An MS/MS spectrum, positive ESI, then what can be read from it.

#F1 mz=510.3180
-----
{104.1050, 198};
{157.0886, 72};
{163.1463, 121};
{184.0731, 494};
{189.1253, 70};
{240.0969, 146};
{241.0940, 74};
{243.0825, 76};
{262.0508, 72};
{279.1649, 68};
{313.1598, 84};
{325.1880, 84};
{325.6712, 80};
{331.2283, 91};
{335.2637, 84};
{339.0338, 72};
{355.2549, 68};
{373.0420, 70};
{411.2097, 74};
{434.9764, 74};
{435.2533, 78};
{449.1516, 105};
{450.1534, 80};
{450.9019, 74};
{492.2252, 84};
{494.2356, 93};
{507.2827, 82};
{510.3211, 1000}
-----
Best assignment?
Best ion formula, uncertain: C24H49NO8P+. A better scan would help confirm this. Retention 6.0 min.

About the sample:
Sample origin: Homo sapiens
Acquired on: maXis 4G
Preparation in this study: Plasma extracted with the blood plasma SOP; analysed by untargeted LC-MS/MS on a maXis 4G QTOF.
Clinical group: healthy
Material: blood plasma
Data set: Nobel twin study blood plasma
